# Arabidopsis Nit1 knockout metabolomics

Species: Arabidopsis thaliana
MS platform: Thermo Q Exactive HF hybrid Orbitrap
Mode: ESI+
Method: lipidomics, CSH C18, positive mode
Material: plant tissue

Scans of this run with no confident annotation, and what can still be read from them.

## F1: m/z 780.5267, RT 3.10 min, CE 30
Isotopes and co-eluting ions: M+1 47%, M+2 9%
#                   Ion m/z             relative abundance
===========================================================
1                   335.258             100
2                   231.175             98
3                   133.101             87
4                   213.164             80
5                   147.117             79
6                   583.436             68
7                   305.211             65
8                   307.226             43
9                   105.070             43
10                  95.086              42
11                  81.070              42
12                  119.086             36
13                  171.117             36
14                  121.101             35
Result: Ion formula probably C43H74NO11+.
Peak assignments: 81.070: C6H9+ | 95.086: C7H11+ | 105.070: C8H9+ | 119.086: C9H11+ | 133.101: C10H13+ | 147.117: C11H15+ | 171.117: C13H15+ | 213.164: C16H21+ | 231.175: C16H23O+ | 305.211: C19H29O3+ | 335.258: C21H35O3+ | 583.436: C37H59O5+

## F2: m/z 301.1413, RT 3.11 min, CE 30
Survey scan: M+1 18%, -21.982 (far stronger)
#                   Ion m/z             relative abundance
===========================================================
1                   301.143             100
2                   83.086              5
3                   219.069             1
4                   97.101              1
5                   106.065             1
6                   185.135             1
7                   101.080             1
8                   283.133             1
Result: Tentatively Dibutyl phthalate, CCCCOC(=O)c1ccccc1C(=O)OCCCC or a related isomer (C16H22O4, [M+Na]+). Another ion of the same compound would help confirm this.
Peak assignments: 83.086: C6H11+ | 97.101: C7H13+ | 301.143: precursor

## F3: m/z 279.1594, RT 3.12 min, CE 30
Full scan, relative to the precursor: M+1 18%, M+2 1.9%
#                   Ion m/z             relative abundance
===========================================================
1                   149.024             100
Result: Tentatively Dibutyl phthalate, CCCCOC(=O)c1ccccc1C(=O)OCCCC or a related isomer (C16H22O4, [M+H]+). Likely class: Benzene and substituted derivatives.
Peak assignments: 149.024: C8H5O3+
Structure candidates for C16H22O4 [M+H]+, most likely first: Dibutyl phthalate, CCCCOC(=O)c1ccccc1C(=O)OCCCC (0.44) | Diisobutyl phthalate, CC(C)COC(=O)c1ccccc1C(=O)OCC(C)C (0.07) | Octyl hydrogen phthalate, CCCCCCCCOC(=O)c1ccccc1C(=O)O (0.05) | other (0.44)
